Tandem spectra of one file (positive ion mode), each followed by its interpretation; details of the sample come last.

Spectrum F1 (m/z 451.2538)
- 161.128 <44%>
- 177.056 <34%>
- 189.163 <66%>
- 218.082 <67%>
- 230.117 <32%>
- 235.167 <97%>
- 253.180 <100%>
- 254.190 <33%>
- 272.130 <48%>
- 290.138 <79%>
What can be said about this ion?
Tentative composition C21H39O10+. A better scan would help confirm this. Some main peaks are unassigned, so the spectrum may be mixed. Eluted at 1.5 min.

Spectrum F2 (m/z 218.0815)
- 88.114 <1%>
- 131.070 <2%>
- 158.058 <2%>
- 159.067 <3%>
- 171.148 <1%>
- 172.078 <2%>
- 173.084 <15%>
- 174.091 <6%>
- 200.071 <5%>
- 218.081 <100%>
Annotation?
[M+H]+ of C12H11NO3; best candidate, uncertain: 2-(1-methyl-4-oxoquinolin-2-yl)acetic acid, Cn1c(CC(=O)O)cc(=O)c2ccccc21. Confidence 0.53. Eluted at 1.5 min.
Fragment ions: 218.081: C12H12NO3+ precursor; 200.071: C12H10NO2+ (loss of H2O); 174.091: C11H12NO+ (loss of CO2)
Chance of each structure for C12H11NO3 [M+H]+: 2-(1-methyl-4-oxoquinolin-2-yl)acetic acid, Cn1c(CC(=O)O)cc(=O)c2ccccc21: 53%; 2-(1-methyl-2-oxoquinolin-4-yl)acetic acid, Cn1c(=O)cc(CC(=O)O)c2ccccc21: 6%; something else: 41%

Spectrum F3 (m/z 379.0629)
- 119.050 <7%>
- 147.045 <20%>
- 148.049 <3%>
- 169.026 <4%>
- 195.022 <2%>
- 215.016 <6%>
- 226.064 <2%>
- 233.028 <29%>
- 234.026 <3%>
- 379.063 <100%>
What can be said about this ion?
[M+Na]+ of C15H16O10; best candidate, uncertain: Coumaroyl + C6H9O8, O=C(C=Cc1ccc(O)cc1)OC(C(=O)O)C(O)C(O)C(O)C(=O)O. Confidence 0.62. Eluted at 1.5 min.
Fragment ions: 379.063: C15H16NaO10+ precursor; 215.016: C6H8NaO7+ (loss of C9H8O3); 169.026: C9H6NaO2+; 147.045: C9H7O2+; 119.050: C8H7O+
Chance of each structure for C15H16O10 [M+Na]+: Coumaroyl + C6H9O8, O=C(C=Cc1ccc(O)cc1)OC(C(=O)O)C(O)C(O)C(O)C(=O)O: 62%; something else: 38%

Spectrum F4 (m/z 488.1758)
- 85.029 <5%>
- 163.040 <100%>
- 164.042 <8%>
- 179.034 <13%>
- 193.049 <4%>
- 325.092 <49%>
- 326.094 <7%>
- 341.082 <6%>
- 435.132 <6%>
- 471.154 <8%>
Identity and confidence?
[M+NH4]+ of C21H26O12; a weak lead is CC1OC(OCC2OC(Oc3ccc4ccc(=O)oc4c3)C(O)C(O)C2O)C(O)C(O)C1O or something close to it. Likely class: Coumarins and derivatives. Confidence 0.52. Eluted at 1.6 min.
Fragment ions: 471.154: C21H27O12+ (loss of NH3); 435.132: C21H23O10+ (loss of 2 H2O + NH3); 325.092: C15H17O8+ (loss of C6H13NO4); 193.049: C10H9O4+; 179.034: C9H7O4+; 163.040: C9H7O3+; 85.029: C4H5O2+
Chance of each structure for C21H26O12 [M+NH4]+: CC1OC(OCC2OC(Oc3ccc4ccc(=O)oc4c3)C(O)C(O)C2O)C(O)C(O)C1O: 52%; something else: 48%

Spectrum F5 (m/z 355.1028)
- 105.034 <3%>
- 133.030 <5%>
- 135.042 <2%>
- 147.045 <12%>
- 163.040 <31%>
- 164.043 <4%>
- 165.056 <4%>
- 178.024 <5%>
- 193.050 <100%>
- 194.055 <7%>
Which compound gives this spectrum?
[M+H]+ of C16H18O9; a weak lead is Chlorogenic Acid, O=C(C=Cc1ccc(O)c(O)c1)OC1CC(O)(C(=O)O)CC(O)C1O or something close to it. Confidence 0.53. Eluted at 1.6 min.
Fragment ions: 193.050: C10H9O4+ (loss of C6H10O5); 163.040: C9H7O3+ (loss of C7H12O6); 147.045: C9H7O2+; 133.030: C8H5O2+
Chance of each structure for C16H18O9 [M+H]+: Chlorogenic Acid, O=C(C=Cc1ccc(O)c(O)c1)OC1CC(O)(C(=O)O)CC(O)C1O: 37%; Scopolin, COc1cc2ccc(=O)oc2cc1OC1OC(CO)C(O)C(O)C1O: 12%; Magnolioside, COc1cc2oc(=O)ccc2cc1OC1OC(CO)C(O)C(O)C1O: 5%; something else: 46%

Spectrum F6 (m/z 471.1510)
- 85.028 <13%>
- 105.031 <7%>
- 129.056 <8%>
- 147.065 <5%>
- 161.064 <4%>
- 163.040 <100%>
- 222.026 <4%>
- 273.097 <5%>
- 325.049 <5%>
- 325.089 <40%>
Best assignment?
Tentative composition C21H27O12+. Confidence 0.73. Eluted at 1.6 min.
Fragment ions: 325.089: C15H17O8+ (loss of C6H10O4); 273.097: C12H17O7+ (loss of C9H10O5); 163.040: C9H7O3+; 147.065: C6H11O4+; 85.028: C4H5O2+
Chance of each structure for C21H26O12 [M+H]+: CC1OC(OCC2OC(Oc3ccc4ccc(=O)oc4c3)C(O)C(O)C2O)C(O)C(O)C1O: 18%; something else: 82%

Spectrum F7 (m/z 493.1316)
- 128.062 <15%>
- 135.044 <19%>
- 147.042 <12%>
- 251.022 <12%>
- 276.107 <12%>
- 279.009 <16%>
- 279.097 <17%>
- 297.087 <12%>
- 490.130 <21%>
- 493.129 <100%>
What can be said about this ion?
Ion formula C21H26NaO12+; adduct and structure open. A better scan would help confirm this. Eluted at 1.6 min.

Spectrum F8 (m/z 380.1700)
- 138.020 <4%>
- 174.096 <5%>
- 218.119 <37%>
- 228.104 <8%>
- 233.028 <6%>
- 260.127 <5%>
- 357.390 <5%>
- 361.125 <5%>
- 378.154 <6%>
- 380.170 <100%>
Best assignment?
Tentative composition C19H26NO7+. A better scan would help confirm this. Confidence 0.81. Eluted at 1.6 min.
Fragment ions: 380.170: C19H26NO7+ precursor; 260.127: C15H18NO3+ (loss of C4H8O4); 218.119: C13H16NO2+ (loss of C6H10O5)

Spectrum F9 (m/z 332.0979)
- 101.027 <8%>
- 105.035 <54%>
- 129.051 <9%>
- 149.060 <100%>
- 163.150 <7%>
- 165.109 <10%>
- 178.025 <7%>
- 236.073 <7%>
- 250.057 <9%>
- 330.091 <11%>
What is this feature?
Likely formula C13H14O9 ([M+NH4]+, ion C13H18NO9+). A better scan would help confirm this. Confidence 0.93. Eluted at 1.6 min.
Fragment ions: 250.057: C8H12NO8+ (loss of C5H6O); 149.060: C9H9O2+ (loss of C4H9NO7)
Chance of each structure for C13H14O9 [M+NH4]+: 2-benzoyloxy-3,4,5-trihydroxyhexanedioic acid, O=C(OC(C(=O)O)C(O)C(O)C(O)C(=O)O)c1ccccc1: 45%; O=C(OC(C(O)C(=O)O)C(O)C(O)C(=O)O)c1ccccc1 (in silico): 4%; something else: 51%

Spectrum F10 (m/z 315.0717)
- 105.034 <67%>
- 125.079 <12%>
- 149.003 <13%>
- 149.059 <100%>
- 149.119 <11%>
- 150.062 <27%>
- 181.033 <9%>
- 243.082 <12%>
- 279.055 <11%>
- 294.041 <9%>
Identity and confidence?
[M+H]+ of C13H14O9; best candidate, uncertain: 2-benzoyloxy-3,4,5-trihydroxyhexanedioic acid, O=C(OC(C(=O)O)C(O)C(O)C(O)C(=O)O)c1ccccc1. A better scan would help confirm this. Confidence 0.59. Eluted at 1.6 min.
Fragment ions: 149.059: C9H9O2+ (loss of C4H6O7); 105.034: C7H5O+
Chance of each structure for C13H14O9 [M+H]+: 2-benzoyloxy-3,4,5-trihydroxyhexanedioic acid, O=C(OC(C(=O)O)C(O)C(O)C(O)C(=O)O)c1ccccc1: 59%; something else: 41%

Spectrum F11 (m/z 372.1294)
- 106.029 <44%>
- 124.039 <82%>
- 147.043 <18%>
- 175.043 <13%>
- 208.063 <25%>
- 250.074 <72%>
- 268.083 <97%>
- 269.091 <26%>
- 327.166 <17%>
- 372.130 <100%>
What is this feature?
Likely formula C16H21NO9 ([M+H]+, ion C16H22NO9+). A better scan would help confirm this. Confidence 0.85. Eluted at 1.7 min.
Fragment ions: 268.083: C12H14NO6+ (loss of C4H8O3); 124.039: C6H6NO2+; 106.029: C6H4NO+

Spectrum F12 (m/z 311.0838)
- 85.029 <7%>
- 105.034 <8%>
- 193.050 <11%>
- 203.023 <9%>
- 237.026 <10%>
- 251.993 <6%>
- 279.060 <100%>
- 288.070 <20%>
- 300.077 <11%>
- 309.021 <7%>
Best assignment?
Fragments with one fitting formula: 85.029 C4H5O2+. Tentative formulas, best first: C17H15N2O2S+ 0.11. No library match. Eluted at 1.7 min.

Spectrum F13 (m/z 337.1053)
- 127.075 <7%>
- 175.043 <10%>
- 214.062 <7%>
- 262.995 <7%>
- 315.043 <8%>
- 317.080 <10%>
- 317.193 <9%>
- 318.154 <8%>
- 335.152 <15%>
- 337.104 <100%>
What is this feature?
Tentative composition C18H18NaO5+. A better scan would help confirm this. Eluted at 1.7 min.

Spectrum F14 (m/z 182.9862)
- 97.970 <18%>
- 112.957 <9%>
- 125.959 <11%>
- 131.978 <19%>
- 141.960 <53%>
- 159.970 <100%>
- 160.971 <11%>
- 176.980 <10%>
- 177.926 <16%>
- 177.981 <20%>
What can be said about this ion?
Reads as inorganic or metal-containing ion. Confidence 0.80. Eluted at 1.7 min.

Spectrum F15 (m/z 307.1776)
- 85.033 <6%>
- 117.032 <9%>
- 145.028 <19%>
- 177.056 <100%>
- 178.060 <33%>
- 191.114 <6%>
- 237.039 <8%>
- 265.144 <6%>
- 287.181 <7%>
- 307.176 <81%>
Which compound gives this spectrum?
[M+H]+ of C15H22N4O3, probably Feruloyl agmatine, COc1cc(C=CC(=O)NCCCCNC(=N)N)ccc1O. Likely class: Cinnamic acids and derivatives. Confidence 0.81. Eluted at 1.8 min.
Fragment ions: 307.176: C15H23N4O3+ precursor; 191.114: C6H15N4O3+ (loss of C9H8); 177.056: C10H9O3+ feruloyl acylium; 145.028: C9H5O2+ (loss of C6H18N4O)
Chance of each structure for C15H22N4O3 [M+H]+: Feruloyl agmatine, COc1cc(C=CC(=O)NCCCCNC(=N)N)ccc1O: 81%; something else: 19%

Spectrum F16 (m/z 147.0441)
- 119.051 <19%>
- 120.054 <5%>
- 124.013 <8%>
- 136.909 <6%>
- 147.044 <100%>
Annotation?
Ion formula C9H7O2+; adduct and structure open. A better scan would help confirm this. Eluted at 1.8 min.

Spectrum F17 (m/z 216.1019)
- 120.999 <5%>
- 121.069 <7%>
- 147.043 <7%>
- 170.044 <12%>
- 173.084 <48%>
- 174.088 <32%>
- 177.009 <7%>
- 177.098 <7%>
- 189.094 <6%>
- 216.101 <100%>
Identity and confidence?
Tentative composition C13H14NO2+. Eluted at 1.8 min.

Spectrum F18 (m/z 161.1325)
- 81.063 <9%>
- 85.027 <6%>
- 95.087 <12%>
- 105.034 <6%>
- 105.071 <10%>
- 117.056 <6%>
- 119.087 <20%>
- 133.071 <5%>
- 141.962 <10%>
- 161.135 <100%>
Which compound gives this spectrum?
Neutral losses: C3H6 to 119.087, C4H8 to 105.071. Fragments with one fitting formula: 119.087 C9H11+, 105.071 C8H9+, 95.087 C7H11+. Tentative formulas, best first: C12H17+ 0.42. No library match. Eluted at 1.8 min.

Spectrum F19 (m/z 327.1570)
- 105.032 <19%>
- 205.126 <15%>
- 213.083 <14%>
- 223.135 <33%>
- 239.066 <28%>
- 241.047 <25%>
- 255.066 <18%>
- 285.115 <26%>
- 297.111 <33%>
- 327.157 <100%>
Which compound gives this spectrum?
No confident formula. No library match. Eluted at 1.8 min.

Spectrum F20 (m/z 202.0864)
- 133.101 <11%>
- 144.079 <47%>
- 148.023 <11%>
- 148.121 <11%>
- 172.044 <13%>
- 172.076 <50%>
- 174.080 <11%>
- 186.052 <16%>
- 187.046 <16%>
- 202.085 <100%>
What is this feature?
Ion formula C12H12NO2+; adduct and structure open. A better scan would help confirm this. Eluted at 1.9 min.

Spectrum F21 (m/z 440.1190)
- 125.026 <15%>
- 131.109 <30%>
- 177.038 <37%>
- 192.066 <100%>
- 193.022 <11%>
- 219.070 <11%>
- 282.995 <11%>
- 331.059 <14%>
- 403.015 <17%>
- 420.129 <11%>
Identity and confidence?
Likely formula C19H21NO11 ([M+H]+, ion C19H22NO11+). Likely class: Organooxygen compounds. A better scan would help confirm this. Confidence 0.78. Eluted at 1.9 min.
Fragment ions: 192.066: C10H10NO3+; 177.038: C6H9O6+

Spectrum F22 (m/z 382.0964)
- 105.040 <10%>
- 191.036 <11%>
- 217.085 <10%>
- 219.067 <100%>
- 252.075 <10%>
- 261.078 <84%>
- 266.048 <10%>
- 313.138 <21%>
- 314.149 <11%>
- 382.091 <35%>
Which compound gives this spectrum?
Likely formula C17H19NO7S ([M+H]+, ion C17H20NO7S+). A better scan would help confirm this. Confidence 0.71. Eluted at 1.9 min.
Fragment ions: 382.091: C17H20NO7S+ precursor; 266.048: C12H12NO4S+ (loss of C5H8O3); 217.085: C13H13O3+ (loss of C4H7NO4S)

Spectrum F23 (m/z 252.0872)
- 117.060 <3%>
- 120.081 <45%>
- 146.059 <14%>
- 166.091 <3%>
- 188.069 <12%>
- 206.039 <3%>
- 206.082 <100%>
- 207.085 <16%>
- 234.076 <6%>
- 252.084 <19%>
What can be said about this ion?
[M+H]+ of C12H13NO5, probably n-carboxyacetyl-d-phenylalanine, O=C(O)CC(=O)NC(Cc1ccccc1)C(=O)O. Likely class: Carboxylic acids and derivatives. Confidence 0.72. Eluted at 2.0 min.
Fragment ions: 252.084: C12H14NO5+ precursor; 234.076: C12H12NO4+ (loss of H2O); 206.082: C11H12NO3+ (loss of CH2O2); 146.059: C9H8NO+ (loss of C3H6O4); 120.081: C8H10N+ phenylalanine immonium
Chance of each structure for C12H13NO5 [M+H]+: n-carboxyacetyl-d-phenylalanine, O=C(O)CC(=O)NC(Cc1ccccc1)C(=O)O: 72%; something else: 28%

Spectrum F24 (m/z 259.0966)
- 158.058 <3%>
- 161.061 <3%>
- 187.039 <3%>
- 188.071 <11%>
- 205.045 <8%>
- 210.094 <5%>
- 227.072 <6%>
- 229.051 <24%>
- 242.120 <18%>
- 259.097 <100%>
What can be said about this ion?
Tentative composition C15H15O4+. Eluted at 2.0 min.

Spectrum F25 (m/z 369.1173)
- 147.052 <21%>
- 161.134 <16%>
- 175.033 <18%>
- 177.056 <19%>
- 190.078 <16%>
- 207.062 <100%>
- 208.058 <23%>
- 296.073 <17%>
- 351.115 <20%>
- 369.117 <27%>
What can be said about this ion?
Ion formula C17H21O9+; adduct and structure open. A better scan would help confirm this. Some main peaks are unassigned, so the spectrum may be mixed. Eluted at 2.1 min.

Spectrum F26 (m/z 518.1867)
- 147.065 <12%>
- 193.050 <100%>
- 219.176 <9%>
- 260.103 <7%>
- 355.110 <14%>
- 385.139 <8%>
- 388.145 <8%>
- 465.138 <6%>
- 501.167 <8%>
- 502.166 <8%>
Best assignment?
Likely formula C22H28O13 ([M+NH4]+, ion C22H32NO13+). Confidence 0.83. Eluted at 2.1 min.
Fragment ions: 465.138: C22H25O11+ (loss of 2 H2O + NH3); 388.145: C13H26NO12+ (loss of C9H6O); 219.176: C15H23O+; 193.050: C10H9O4+; 147.065: C6H11O4+
Chance of each structure for C22H28O13 [M+NH4]+: COc1cc2ccc(=O)oc2cc1OC1OC(COC2OC(C)C(O)C(O)C2O)C(O)C(O)C1O: 9%; COc1cc(OC2OC(COC3OC(C)C(O)C(O)C3O)C(O)C(O)C2O)c2oc(=O)ccc2c1: 3%; something else: 88%

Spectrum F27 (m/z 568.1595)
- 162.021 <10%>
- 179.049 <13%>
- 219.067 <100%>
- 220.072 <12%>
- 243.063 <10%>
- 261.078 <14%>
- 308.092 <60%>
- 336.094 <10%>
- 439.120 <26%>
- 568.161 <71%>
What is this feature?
Likely formula C24H29N3O11S ([M+H]+, ion C24H30N3O11S+). Likely class: Carboxylic acids and derivatives. Confidence 0.81. Eluted at 2.1 min.
Fragment ions: 568.161: C24H30N3O11S+ precursor; 162.021: C5H8NO3S+
Chance of each structure for C24H29N3O11S [M+H]+: COc1cc2oc(=O)ccc2cc1C(SCC(NC(=O)CCC(N)C(=O)O)C(=O)NCC(=O)O)C(O)C(C)=O: 10%; CC1(C)Oc2cc(O)c3ccc(=O)oc3c2C(SCC(NC(=O)CCC(N)C(=O)O)C(=O)NCC(=O)O)C1O (in silico): 9%; CC1(C)Oc2c(O)cc3ccc(=O)oc3c2C(SCC(NC(=O)CCC(N)C(=O)O)C(=O)NCC(=O)O)C1O (in silico): 3%; something else: 78%

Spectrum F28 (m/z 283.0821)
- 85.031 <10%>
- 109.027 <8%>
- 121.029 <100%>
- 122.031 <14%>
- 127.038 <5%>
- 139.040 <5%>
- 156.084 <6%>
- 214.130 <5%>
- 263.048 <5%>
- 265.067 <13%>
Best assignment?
Tentative composition C13H15O7+. A better scan would help confirm this. Confidence 0.76. Eluted at 2.2 min.
Fragment ions: 139.040: C7H7O3+ (loss of C6H8O4); 127.038: C6H7O3+ (loss of C7H8O4); 121.029: C7H5O2+ (loss of C6H10O5)

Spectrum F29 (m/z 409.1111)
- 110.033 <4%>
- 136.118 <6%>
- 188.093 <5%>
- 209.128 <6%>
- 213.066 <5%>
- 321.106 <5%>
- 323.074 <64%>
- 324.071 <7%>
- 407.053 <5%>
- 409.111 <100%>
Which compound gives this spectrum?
Tentative composition C17H22NaO10+. A better scan would help confirm this. Confidence 0.84. Eluted at 2.2 min.

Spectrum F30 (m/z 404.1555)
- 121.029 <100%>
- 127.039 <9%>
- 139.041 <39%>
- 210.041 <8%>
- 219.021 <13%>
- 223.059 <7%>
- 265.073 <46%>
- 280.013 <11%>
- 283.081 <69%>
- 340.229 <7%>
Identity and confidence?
Tentative composition C17H26NO10+. A better scan would help confirm this. Confidence 0.73. Eluted at 2.2 min.
Fragment ions: 283.081: C13H15O7+ (loss of C4H11NO3); 223.059: C11H11O5+ (loss of C6H15NO5); 210.041: C9H8NO5+ (loss of C8H18O5); 127.039: C6H7O3+; 121.029: C7H5O2+

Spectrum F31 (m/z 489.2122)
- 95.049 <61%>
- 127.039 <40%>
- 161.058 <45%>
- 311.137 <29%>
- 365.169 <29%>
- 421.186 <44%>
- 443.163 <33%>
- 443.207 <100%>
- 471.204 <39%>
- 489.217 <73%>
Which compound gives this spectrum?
Neutral losses: H2O to 471.204, CH2O2 to 443.207. No confident formula. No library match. Eluted at 2.2 min.

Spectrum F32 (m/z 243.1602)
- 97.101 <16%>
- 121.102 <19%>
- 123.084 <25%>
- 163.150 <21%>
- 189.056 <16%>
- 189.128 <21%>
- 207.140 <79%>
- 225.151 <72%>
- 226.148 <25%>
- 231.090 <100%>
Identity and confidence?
Tentative composition C13H23O4+. This ion alone may not settle the call. Some main peaks are unassigned, so the spectrum may be mixed. Eluted at 2.2 min.

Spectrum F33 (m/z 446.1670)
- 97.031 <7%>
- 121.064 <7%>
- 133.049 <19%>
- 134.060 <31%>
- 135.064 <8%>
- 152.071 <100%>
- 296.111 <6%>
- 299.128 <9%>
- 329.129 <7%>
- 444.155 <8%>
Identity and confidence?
Likely formula C19H27NO11 ([M+H]+, ion C19H28NO11+). Confidence 0.89. Eluted at 2.2 min.
Fragment ions: 299.128: C18H19O4+ (loss of CH9NO7); 296.111: C14H18NO6+ (loss of C5H10O5); 152.071: C8H10NO2+; 134.060: C8H8NO+; 133.049: C5H9O4+; 121.064: C8H9O+
Chance of each structure for C19H27NO11 [M+H]+: Lucuminamide, NC(=O)C(OC1OC(COC2OCC(O)C(O)C2O)C(O)C(O)C1O)c1ccccc1: 15%; NC(=O)C(OC1OC(COC2OCC(O)(CO)C2O)C(O)C(O)C1O)c1ccccc1 (in silico): 3%; something else: 82%

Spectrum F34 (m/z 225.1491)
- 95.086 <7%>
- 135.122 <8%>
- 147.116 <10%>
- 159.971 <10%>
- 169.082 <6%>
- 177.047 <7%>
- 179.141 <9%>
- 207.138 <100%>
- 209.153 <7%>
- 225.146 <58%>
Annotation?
Neutral losses: H2O to 207.138. Tentative formulas, best first: C13H21O3+ 0.91. Top candidate: [M+H]+ of C13H20O3. Assuming C13H21O3+: fragment formulas: 207.138 C13H19O2+, 147.116 C11H15+, 95.086 C7H11+. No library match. Eluted at 2.3 min.

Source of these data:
Organism: Citrus sinensis
MS platform: maXis 4G
Preparation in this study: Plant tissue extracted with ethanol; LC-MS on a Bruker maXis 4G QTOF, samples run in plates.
Genotype: rootstock: Swingle
Health: Sick
Hlb disease rating: 3.5
Material: Roots
Strain: Hamlin
Dataset: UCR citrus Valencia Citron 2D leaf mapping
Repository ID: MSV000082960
